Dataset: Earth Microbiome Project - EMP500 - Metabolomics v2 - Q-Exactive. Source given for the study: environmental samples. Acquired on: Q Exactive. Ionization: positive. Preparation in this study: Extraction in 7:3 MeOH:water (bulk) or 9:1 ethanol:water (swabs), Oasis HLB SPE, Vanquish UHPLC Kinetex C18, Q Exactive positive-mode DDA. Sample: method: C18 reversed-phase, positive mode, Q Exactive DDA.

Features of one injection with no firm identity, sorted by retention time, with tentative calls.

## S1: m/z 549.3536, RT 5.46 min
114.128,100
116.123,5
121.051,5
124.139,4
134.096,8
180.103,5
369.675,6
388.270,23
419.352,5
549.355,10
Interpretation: Tentative composition C30H49N2O7+. This ion alone may not settle the call. Estimated probability 0.55.
Annotated peaks: 549.355 = C30H49N2O7+ (precursor) | 419.352 = C27H47O3+ | 388.270 = C20H38NO6+ | 180.103 = C10H14NO2+ | 134.096 = C9H12N+ | 114.128 = C7H16N+

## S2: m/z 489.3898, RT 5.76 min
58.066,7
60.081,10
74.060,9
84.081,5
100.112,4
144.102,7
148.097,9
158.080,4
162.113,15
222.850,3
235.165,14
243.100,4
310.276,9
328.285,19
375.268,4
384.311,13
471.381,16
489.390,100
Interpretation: Tentative composition C26H53N2O6+. Estimated probability 0.56.
Annotated peaks: 489.390 = C26H53N2O6+ (precursor) | 471.381 = C26H51N2O5+ | 384.311 = C22H42NO4+ | 328.285 = C19H38NO3+ | 310.276 = C19H36NO2+ | 235.165 = C10H23N2O4+ | 162.113 = C7H16NO3+ | 158.080 = C7H12NO3+ | 148.097 = C6H14NO3+ | 144.102 = C7H14NO2+ | 100.112 = C6H14N+ | 84.081 = C5H10N+ | 74.060 = C3H8NO+ | 60.081 = C3H10N+ | 58.066 = C3H8N+

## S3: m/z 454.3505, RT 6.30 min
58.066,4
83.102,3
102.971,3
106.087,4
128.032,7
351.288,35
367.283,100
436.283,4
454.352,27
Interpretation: Tentative formulas, best first: C24H49NNaO5+, score 0.14.

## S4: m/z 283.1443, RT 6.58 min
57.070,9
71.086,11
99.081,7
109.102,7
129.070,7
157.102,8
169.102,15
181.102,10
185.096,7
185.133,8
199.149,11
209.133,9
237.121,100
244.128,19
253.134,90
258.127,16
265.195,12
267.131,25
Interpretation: Neutral losses: CH2O to 253.134. Low-mass fragments fit 169.102 C13H13+, 157.102 C12H13+, 129.070 C10H9+, 109.102 C8H13+, 99.081 C6H11O+, 71.086 C5H11+, 57.070 C4H9+.

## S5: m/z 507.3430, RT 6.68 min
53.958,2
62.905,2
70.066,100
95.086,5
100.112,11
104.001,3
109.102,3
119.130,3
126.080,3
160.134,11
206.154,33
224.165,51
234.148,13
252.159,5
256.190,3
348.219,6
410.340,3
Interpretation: Tentative composition C28H47N2O6+. Estimated probability 0.56.
Annotated peaks: 252.159 = C14H22NO3+ | 234.148 = C14H20NO2+ | 224.165 = C13H22NO2+ | 206.154 = C13H20NO+ | 160.134 = C8H18NO2+ | 100.112 = C6H14N+ | 95.086 = C7H11+ | 70.066 = C4H8N+

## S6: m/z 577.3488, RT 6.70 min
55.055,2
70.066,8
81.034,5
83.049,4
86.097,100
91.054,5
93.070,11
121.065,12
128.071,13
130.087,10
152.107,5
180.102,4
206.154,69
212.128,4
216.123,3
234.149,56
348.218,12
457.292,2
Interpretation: Tentative formulas, best first: C31H49N2O8+, score 0.55. Assuming C31H49N2O8+: peaks explained: 348.218 C20H30NO4+, 234.149 C14H20NO2+, 206.154 C13H20NO+, 152.107 C9H14NO+, 130.087 C6H12NO2+, 128.071 C6H10NO2+, 121.065 C8H9O+, 93.070 C7H9+, 91.054 C7H7+, 86.097 C5H12N+, 81.034 C5H5O+, 70.066 C4H8N+.

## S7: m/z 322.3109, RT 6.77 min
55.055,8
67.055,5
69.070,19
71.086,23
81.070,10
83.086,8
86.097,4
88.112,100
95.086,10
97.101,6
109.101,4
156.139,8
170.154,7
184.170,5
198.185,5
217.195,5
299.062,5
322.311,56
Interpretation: C21H40NO+; most likely C21H39NO as [M+H]+. No structure assigned. Likely class: Fatty Acyls. Estimated probability 0.89.
Annotated peaks: 322.311 = C21H40NO+ (precursor) | 198.185 = C12H24NO+ | 184.170 = C11H22NO+ | 170.154 = C10H20NO+ | 156.139 = C9H18NO+ | 109.101 = C8H13+ | 97.101 = C7H13+ | 95.086 = C7H11+ | 88.112 = C5H14N+ | 83.086 = C6H11+ | 81.070 = C6H9+ | 71.086 = C5H11+ | 69.070 = C5H9+ | 67.055 = C5H7+ | 55.055 = C4H7+
Candidates for C21H39NO [M+H]+, with the chance of each: CCCCCC=CCC=CCCCCCC(=O)NCCCCC (in silico) 11% | other 89%

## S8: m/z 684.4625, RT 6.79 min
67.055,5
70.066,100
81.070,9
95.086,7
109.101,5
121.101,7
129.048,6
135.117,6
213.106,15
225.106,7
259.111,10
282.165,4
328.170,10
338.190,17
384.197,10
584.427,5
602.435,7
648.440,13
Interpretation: Neutral losses: 2 H2O to 648.440. Low-mass fragments fit 135.117 C10H15+, 121.101 C9H13+, 95.086 C7H11+, 81.070 C6H9+, 70.066 C4H8N+, 67.055 C5H7+. Often a marker: 70.066 (proline immonium); isomers are possible. Tentative formulas, best first: C36H66N3O7S+, score 0.09.

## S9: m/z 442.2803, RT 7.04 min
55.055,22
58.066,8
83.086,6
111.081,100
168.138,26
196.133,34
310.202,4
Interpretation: Tentative formulas, best first: C23H40NO7+, score 0.90. Assuming C23H40NO7+: fragments: 196.133 C11H18NO2+, 168.138 C10H18NO+, 111.081 C7H11O+, 83.086 C6H11+, 58.066 C3H8N+, 55.055 C4H7+.

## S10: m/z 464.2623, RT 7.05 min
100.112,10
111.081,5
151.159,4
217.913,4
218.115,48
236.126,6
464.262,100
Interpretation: Low-mass fragments fit 111.081 C7H11O+, 100.112 C6H14N+. Tentative formulas, best first: C23H39NNaO7+, score 0.37.

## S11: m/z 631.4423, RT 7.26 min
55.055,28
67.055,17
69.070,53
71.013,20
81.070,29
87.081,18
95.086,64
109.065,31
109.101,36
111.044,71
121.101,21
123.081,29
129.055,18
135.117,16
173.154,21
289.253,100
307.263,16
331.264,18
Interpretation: Tentative formulas, best first: C34H63O10+, score 0.77. If right, neutral C34H62O10, [M+H]+. Assuming C34H63O10+: fragments: 331.264 C22H35O2+, 307.263 C20H35O2+, 289.253 C20H33O+, 173.154 C10H21O2+, 135.117 C10H15+, 129.055 C6H9O3+, 123.081 C8H11O+, 121.101 C9H13+, 111.044 C6H7O2+, 109.101 C8H13+, 109.065 C7H9O+, 95.086 C7H11+, 87.081 C5H11O+, 81.070 C6H9+, 71.013 C3H3O2+, 69.070 C5H9+, 67.055 C5H7+, 55.055 C4H7+.

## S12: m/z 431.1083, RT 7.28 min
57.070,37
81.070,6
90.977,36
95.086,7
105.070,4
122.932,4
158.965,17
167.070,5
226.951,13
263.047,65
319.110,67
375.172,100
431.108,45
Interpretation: Low-mass fragments fit 95.086 C7H11+, 81.070 C6H9+, 57.070 C4H9+.

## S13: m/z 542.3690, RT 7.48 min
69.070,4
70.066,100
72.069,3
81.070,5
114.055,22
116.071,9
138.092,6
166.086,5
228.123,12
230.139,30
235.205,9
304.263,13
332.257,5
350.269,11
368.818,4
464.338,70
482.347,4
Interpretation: Tentative composition C29H52NO8+. Estimated probability 0.69.
Annotated peaks: 464.338 = C27H46NO5+ | 350.269 = C21H36NO3+ | 304.263 = C20H34NO+ | 235.205 = C16H27O+ | 230.139 = C11H20NO4+ | 228.123 = C11H18NO4+ | 166.086 = C9H12NO2+ | 138.092 = C8H12NO+ | 116.071 = C5H10NO2+ | 114.055 = C5H8NO2+ | 81.070 = C6H9+ | 70.066 = C4H8N+ | 69.070 = C5H9+

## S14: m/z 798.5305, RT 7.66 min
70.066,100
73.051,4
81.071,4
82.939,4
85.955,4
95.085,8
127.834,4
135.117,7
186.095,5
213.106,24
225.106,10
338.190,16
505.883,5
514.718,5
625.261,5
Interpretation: Low-mass fragments fit 135.117 C10H15+, 95.085 C7H11+, 70.066 C4H8N+. Often a marker: 70.066 (proline immonium); isomers are possible.

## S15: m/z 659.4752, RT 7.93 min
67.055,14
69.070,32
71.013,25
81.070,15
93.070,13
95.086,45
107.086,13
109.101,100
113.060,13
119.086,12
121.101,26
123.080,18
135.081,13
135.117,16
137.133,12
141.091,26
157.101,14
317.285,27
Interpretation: Low-mass fragments fit 157.101 C12H13+, 141.091 C8H13O2+, 137.133 C10H17+, 135.117 C10H15+, 135.081 C9H11O+, 123.080 C8H11O+, 121.101 C9H13+, 119.086 C9H11+, 113.060 C6H9O2+, 109.101 C8H13+, 107.086 C8H11+, 95.086 C7H11+, 93.070 C7H9+, 81.070 C6H9+, 71.013 C3H3O2+, 69.070 C5H9+, 67.055 C5H7+. Tentative formulas, best first: C36H67O10+, score 0.25.

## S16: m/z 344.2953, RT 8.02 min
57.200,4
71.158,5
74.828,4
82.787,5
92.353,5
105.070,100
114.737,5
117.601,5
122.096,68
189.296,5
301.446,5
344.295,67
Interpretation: C23H38NO+; most likely C23H37NO as [M+H]+. No structure assigned. Estimated probability 0.74.
Annotated peaks: 344.295 = C23H38NO+ (precursor) | 122.096 = C8H12N+ | 105.070 = C8H9+
